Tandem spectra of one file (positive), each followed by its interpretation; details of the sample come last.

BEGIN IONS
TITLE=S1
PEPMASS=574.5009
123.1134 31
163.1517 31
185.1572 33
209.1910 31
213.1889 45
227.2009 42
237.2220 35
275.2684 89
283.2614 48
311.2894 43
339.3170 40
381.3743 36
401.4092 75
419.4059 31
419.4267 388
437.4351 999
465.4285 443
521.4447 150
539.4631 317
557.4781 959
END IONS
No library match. Formula: undetermined. Neutral losses: NH3 to 557.4781, H2O + NH3 to 539.4631. tR 4.2 min.

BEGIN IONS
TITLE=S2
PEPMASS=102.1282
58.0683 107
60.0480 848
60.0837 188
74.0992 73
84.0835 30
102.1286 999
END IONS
Tentative composition C6H16N+. Much of the strong signal is not assigned to this ion. tR 4.3 min.

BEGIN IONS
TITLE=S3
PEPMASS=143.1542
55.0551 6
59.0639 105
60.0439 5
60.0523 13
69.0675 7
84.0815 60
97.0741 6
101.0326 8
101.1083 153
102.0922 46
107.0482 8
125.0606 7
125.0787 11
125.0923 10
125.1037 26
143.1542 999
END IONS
C8H19N2+; most likely C8H18N2 as [M+H]+. No structure assigned. Likely class: Organonitrogen compounds. tR 4.3 min.
Peak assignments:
  84.0815 = C5H10N+
  101.1083 = C5H13N2+
  143.1542 = C8H19N2+ precursor
Ranked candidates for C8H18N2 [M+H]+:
  N,N'-di(propan-2-yl)ethene-1,2-diamine, CC(C)NC=CNC(C)C, p=0.06
  N,N'-di(propan-2-yl)ethanimidamide, CC(=NC(C)C)NC(C)C, p=0.06
  something else, p=0.88

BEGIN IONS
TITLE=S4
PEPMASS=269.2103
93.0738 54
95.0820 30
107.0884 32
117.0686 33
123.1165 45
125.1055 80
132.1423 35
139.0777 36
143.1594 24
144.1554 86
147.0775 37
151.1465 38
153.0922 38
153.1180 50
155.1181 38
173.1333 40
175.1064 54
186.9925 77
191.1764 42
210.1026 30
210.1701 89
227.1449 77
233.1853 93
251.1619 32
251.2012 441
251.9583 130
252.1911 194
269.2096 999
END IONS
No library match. Formula: undetermined. Neutral losses: H2O to 251.2012. Fragments with one fitting formula: 123.1165 C9H15+. tR 4.3 min.

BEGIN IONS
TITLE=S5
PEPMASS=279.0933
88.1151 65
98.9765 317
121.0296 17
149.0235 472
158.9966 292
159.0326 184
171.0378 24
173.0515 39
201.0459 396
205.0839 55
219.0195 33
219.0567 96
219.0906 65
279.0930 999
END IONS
Composition C18H16OP+; not identified further. tR 4.3 min.

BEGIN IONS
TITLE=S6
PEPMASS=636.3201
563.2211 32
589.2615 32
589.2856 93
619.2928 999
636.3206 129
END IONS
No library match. Formula: undetermined. Neutral losses: NH3 to 619.2928. tR 4.3 min.

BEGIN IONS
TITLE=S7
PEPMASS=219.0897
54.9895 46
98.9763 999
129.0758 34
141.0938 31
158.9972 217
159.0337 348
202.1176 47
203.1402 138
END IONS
Likely metal adduct ion. tR 4.3 min.

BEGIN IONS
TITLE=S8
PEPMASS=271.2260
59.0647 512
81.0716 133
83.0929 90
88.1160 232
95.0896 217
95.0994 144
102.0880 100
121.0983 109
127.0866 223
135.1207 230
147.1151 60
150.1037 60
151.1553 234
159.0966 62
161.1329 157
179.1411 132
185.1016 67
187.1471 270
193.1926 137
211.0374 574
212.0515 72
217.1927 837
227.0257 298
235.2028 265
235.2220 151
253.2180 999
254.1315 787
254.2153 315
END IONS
Tentative composition C16H31O3+. tR 4.3 min.

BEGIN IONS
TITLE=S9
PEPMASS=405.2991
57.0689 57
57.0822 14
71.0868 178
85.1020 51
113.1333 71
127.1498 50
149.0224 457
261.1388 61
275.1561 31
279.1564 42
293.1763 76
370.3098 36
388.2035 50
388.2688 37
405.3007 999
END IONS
Composition C25H41O4+; not identified further. This scan alone may not settle the call. tR 4.3 min.

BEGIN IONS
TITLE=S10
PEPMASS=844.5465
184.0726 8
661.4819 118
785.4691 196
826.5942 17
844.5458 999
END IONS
Tentative composition C46H80NNaO9P+. This ion alone may not settle the call. tR 4.3 min.

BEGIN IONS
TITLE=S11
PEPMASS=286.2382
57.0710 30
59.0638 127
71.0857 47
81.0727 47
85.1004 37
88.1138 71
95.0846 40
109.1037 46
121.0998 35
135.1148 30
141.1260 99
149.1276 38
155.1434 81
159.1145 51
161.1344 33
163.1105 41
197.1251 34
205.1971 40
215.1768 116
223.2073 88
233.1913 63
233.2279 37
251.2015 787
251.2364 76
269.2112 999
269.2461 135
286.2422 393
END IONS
Tentative composition C16H32NO3+. This ion alone may not settle the call. tR 4.3 min.
Peak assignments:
  71.0857 = C5H11+
  155.1434 = C10H19O+
  223.2073 = C15H27O+
  233.1913 = C16H25O+
  251.2015 = C16H27O2+
  269.2112 = C16H29O3+

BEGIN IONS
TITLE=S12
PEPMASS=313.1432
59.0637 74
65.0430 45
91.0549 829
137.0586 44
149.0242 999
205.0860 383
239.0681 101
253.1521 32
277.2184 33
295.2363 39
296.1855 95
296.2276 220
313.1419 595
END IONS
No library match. Tentative formulas, best first: C19H21O4+, score 0.77. Assuming C19H21O4+: assigned ions: 205.0860 C12H13O3+, 149.0242 C8H5O3+, 91.0549 C7H7+. tR 4.3 min.

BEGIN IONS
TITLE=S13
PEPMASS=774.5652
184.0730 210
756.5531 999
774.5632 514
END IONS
Likely the lipid PC 34:2;O (C42H80NO9P, [M+H]+). tR 4.4 min.
Peak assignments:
  184.0730 = C5H15NO4P+
  756.5531 = C42H79NO8P+
  774.5632 = C42H81NO9P+ precursor

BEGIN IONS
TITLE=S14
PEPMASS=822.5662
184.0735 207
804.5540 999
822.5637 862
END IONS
Likely the lipid PC 38:6;O (C46H80NO9P, [M+H]+). tR 4.4 min.
Peak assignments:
  184.0735 = C5H15NO4P+
  804.5540 = C46H79NO8P+
  822.5637 = C46H81NO9P+ precursor

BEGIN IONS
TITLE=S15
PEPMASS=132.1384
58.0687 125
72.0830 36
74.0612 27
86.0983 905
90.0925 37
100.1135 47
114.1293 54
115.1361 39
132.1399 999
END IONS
Composition C7H18NO+; not identified further. This scan alone may not settle the call. Much of the strong signal is not assigned to this ion. tR 4.4 min.

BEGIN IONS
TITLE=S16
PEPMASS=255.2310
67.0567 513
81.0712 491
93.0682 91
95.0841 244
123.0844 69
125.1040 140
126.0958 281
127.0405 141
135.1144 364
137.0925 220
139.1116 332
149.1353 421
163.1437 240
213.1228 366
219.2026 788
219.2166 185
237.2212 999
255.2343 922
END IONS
C16H31O2+; most likely C16H30O2 as [M+H]+. No structure assigned. tR 4.4 min.

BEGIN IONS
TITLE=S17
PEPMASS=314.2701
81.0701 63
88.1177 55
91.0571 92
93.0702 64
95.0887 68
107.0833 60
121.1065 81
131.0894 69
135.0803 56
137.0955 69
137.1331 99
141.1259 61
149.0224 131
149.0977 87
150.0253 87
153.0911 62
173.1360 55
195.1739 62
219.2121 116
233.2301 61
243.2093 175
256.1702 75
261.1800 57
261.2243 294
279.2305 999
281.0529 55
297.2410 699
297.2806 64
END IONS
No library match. Formula: undetermined. Fragments with one fitting formula: 137.1331 C10H17+, 93.0702 C7H9+, 81.0701 C6H9+. tR 4.4 min.

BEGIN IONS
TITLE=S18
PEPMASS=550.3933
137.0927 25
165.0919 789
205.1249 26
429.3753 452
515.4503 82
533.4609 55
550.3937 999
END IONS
Tentative composition C32H56NO4S+. Likely class: Prenol lipids. tR 4.4 min.
Peak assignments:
  165.0919 = C10H13O2+
  550.3937 = C32H56NO4S+ precursor

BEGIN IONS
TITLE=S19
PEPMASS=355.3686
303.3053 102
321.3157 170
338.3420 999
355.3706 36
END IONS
Tentative composition C22H47N2O+. tR 4.5 min.
Peak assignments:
  338.3420 = C22H44NO+
  355.3706 = C22H47N2O+ precursor

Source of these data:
Study design: Glioblastoma stem-like cells (GSC 8-11) were transduced with lentiviral shRNA against ACADM (two hairpins) or a scrambled control to see how lipid levels change when ACADM is knocked down. Each sample was split into four replicates for lipidomics.
This injection: run type: pooled QC
Data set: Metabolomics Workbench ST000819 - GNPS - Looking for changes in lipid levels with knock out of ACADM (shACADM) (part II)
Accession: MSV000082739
